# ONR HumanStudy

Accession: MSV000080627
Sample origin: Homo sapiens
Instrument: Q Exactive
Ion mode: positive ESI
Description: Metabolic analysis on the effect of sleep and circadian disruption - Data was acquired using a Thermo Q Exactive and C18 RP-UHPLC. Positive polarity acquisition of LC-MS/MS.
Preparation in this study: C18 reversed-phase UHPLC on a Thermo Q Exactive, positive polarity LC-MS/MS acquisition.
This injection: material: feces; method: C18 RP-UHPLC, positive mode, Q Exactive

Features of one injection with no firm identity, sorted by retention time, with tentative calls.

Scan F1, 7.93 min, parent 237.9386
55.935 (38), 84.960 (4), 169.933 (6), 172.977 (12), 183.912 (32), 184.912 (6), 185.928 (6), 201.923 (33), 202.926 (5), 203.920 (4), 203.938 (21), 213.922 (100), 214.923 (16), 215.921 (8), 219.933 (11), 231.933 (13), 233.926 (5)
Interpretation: Reads as inorganic or metal-containing ion. (p = 0.80)

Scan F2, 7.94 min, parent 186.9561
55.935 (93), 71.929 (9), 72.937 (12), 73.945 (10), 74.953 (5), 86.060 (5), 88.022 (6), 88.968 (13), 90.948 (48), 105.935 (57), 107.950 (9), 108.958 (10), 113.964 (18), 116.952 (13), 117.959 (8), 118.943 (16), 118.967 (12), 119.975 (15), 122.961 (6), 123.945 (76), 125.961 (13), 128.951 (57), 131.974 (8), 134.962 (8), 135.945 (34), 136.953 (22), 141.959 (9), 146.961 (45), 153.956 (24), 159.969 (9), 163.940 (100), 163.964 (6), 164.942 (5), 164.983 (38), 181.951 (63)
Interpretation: Reads as inorganic or metal-containing ion. (p = 0.80)

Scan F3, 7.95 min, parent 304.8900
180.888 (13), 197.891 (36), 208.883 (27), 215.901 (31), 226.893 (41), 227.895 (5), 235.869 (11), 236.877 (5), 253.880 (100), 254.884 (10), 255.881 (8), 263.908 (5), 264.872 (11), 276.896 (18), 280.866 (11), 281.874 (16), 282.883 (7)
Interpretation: Reads as inorganic or metal-containing ion. (p = 0.80)

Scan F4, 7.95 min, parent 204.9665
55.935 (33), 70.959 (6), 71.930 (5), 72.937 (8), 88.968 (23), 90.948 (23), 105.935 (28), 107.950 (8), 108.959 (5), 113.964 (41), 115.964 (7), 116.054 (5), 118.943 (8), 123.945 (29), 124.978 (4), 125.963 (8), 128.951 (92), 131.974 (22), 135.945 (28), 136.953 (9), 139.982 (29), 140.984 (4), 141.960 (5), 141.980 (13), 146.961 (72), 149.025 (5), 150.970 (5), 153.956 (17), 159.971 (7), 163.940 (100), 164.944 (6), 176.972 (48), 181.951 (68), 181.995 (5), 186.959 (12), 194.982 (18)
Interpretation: Reads as inorganic or metal-containing ion. (p = 0.80)

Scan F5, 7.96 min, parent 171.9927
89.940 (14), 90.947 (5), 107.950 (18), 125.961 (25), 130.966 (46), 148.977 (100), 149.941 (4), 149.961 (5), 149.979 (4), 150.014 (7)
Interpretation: Reads as inorganic or metal-containing ion. (p = 0.80)

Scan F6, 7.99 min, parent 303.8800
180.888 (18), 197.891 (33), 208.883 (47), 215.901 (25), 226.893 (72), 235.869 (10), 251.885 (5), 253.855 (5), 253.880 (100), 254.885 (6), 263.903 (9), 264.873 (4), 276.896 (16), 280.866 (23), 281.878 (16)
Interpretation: Reads as inorganic or metal-containing ion. (p = 0.80)

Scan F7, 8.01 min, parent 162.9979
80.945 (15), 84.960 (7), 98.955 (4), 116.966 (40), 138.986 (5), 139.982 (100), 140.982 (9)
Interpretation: Reads as inorganic or metal-containing ion. (p = 0.80)

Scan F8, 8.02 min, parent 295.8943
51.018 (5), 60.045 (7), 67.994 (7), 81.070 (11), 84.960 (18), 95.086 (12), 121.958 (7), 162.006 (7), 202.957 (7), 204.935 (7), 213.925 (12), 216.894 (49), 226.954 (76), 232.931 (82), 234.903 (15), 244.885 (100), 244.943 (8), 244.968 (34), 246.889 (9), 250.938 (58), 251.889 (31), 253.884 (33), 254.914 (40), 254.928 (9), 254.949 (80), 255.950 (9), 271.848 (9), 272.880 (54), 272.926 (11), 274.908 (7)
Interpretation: Reads as inorganic or metal-containing ion. (p = 0.80)
